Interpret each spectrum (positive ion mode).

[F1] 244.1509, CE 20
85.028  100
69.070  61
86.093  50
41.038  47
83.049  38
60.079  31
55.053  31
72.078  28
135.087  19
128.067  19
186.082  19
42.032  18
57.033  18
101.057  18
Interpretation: Ion formula probably C12H22NO4+. Confidence 0.60. Retention time: 4.7 min.

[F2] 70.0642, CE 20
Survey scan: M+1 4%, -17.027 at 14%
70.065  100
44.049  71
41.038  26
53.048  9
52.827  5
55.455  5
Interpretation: Ion formula probably C4H8N+. This scan alone may not settle the call. Confidence 0.88. Retention time: 4.7 min.

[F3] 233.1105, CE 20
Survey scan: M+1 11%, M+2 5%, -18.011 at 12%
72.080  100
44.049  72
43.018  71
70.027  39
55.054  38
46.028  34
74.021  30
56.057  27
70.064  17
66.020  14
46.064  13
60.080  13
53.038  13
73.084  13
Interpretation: Likely formula C9H16N2O5 ([M+H]+, ion C9H17N2O5+). This scan alone may not settle the call. Confidence 0.93. Retention time: 4.7 min.

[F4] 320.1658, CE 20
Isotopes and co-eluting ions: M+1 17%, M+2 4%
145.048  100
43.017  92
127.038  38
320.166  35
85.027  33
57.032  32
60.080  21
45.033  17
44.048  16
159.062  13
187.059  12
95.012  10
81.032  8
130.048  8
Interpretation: By mass alone: 60.080 C3H10N+, 57.032 C3H5O+, 45.033 C2H5O+, 44.048 C2H6N+, 43.017 C2H3O+. Formula: undetermined. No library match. Retention time: 4.7 min.

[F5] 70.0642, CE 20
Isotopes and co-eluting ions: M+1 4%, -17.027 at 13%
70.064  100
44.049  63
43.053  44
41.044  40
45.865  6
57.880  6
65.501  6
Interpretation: Mass differences fit HCN to 43.053. Ion formula probably C4H8N+. This scan alone may not settle the call. Confidence 0.88. Retention time: 4.7 min.

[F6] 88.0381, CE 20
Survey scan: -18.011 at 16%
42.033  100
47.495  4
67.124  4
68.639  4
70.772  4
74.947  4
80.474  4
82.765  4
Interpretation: Mass differences fit CH2O2 to 42.033. The ion is C3H6NO2+. This scan alone may not settle the call. Confidence 0.93. Retention time: 4.7 min.
Chance of each structure for C3H5NO2 [M+H]+: 2-Oxazolidinone, O=C1NCCO1, p=0.26; Dehydroalanine, C=C(N)C(=O)O, p=0.04; not listed, p=0.70

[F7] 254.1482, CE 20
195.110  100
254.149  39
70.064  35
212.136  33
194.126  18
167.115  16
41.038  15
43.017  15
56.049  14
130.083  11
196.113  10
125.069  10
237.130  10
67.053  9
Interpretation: Mass differences fit C2H2O to 212.136. By mass alone: 70.064 C4H8N+, 56.049 C3H6N+, 43.017 C2H3O+, 41.038 C3H5+. Often a marker: 70.064 (proline immonium); isomers are possible. Ranked ion formulas (unconfirmed): C12H20N3O3+, score 0.84. The first would be C12H19N3O3 as [M+H]+. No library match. The spectrum may be mixed. Retention time: 4.8 min.

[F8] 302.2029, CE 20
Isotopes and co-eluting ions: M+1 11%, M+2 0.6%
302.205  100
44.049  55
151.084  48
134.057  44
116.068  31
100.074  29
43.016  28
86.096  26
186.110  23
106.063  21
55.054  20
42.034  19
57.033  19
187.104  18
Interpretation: By mass alone: 116.068 C5H10NO2+, 86.096 C5H12N+, 57.033 C3H5O+, 55.054 C4H7+, 44.049 C2H6N+, 43.016 C2H3O+, 42.034 C2H4N+. Often a marker: 86.096 (leucine or isoleucine immonium); isomers are possible. Ranked ion formulas (unconfirmed): C14H28N3O4+, score 0.53. The first would be C14H27N3O4 as [M+H]+. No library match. Retention time: 4.8 min.

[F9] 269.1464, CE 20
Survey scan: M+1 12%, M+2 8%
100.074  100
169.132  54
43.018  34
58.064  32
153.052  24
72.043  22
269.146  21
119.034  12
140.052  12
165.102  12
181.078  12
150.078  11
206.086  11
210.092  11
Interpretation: By mass alone: 72.043 C3H6NO+, 58.064 C3H8N+, 43.018 C2H3O+. Ranked ion formulas (unconfirmed): C13H21N2O4+, score 0.15. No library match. Retention time: 4.8 min.

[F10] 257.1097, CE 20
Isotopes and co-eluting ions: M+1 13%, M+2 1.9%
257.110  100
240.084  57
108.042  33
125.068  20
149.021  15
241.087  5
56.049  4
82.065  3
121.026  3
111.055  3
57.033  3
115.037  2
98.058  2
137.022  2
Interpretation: Mass differences fit NH3 to 240.084, C5H8O4 to 125.068. Ion formula probably C11H17N2O5+. Confidence 0.65. Retention time: 4.8 min.
Chance of each structure for C11H16N2O5 [M+H]+: 1-(beta-Ribofuranosyl)-1,4-dihydronicotinamide, NC(=O)C1=CN(C2OC(CO)C(O)C2O)C=CC1, p=0.47; not listed, p=0.53

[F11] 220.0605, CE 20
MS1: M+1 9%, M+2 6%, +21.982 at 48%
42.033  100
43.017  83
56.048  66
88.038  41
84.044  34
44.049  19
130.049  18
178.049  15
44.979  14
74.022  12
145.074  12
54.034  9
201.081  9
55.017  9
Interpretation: Mass differences fit C2H2O to 178.049. By mass alone: 88.038 C3H6NO2+, 74.022 C2H4NO2+, 56.048 C3H6N+, 55.017 C3H3O+, 54.034 C3H4N+, 44.049 C2H6N+, 43.017 C2H3O+, 42.033 C2H4N+. Ranked ion formulas (unconfirmed): C11H10NO4+, score 0.76; C8H14NO4S+, score 0.15. The first would be C11H9NO4 as [M+H]+. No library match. Retention time: 4.8 min.

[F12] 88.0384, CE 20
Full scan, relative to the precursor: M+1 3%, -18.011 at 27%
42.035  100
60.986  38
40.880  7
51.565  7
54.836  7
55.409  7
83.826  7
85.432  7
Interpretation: The ion is C3H6NO2+. This scan alone may not settle the call. Confidence 0.93. Retention time: 4.8 min.
Chance of each structure for C3H5NO2 [M+H]+: 2-Oxazolidinone, O=C1NCCO1, p=0.26; Dehydroalanine, C=C(N)C(=O)O, p=0.04; not listed, p=0.70

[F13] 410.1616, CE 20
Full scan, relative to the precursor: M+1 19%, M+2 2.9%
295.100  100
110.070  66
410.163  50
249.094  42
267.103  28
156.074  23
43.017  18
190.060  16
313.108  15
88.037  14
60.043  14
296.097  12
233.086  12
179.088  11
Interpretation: Likely formula C17H23N5O7 ([M+H]+, ion C17H24N5O7+). This scan alone may not settle the call. Confidence 0.84. Retention time: 4.8 min.
Chance of each structure for C17H23N5O7 [M+H]+: CC(=O)NC(CC(=O)O)C(=O)NC(Cc1cnc[nH]1)C(=O)N1CCCC1C(=O)O (in silico), p=0.15; not listed, p=0.85

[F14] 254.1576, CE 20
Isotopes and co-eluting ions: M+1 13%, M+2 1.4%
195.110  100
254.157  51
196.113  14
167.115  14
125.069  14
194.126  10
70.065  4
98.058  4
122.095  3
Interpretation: Tentatively Verpacamide A, NC(N)=NCCCC1NC(=O)C2CCCN2C1=O or a related isomer (C11H19N5O2, [M+H]+). Class: Carboxylic acids and derivatives. This scan alone may not settle the call. Confidence 0.51. Retention time: 4.8 min.
Chance of each structure for C11H19N5O2 [M+H]+: Verpacamide A, NC(N)=NCCCC1NC(=O)C2CCCN2C1=O, p=0.51; not listed, p=0.49

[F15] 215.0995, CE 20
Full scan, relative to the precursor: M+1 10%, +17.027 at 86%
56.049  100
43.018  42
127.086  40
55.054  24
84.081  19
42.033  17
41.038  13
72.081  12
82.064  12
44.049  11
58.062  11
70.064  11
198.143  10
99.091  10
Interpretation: Ion formula probably C9H15N2O4+. Another ion of the same compound would help confirm this. Confidence 0.71. Retention time: 4.8 min.

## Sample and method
Organism: Homo sapiens
Mass spectrometer: Bruker TIMS tof MS
Extract: untreated raw urine
Material: urine
Sample: sample source: Urine; factor: Metabolite peak Area; chromatography: Reversed phase; Bruker Intensity Solo 1.8 C18-2 (2.1 × 100 mm 1.8 μm 90 Å)
Study: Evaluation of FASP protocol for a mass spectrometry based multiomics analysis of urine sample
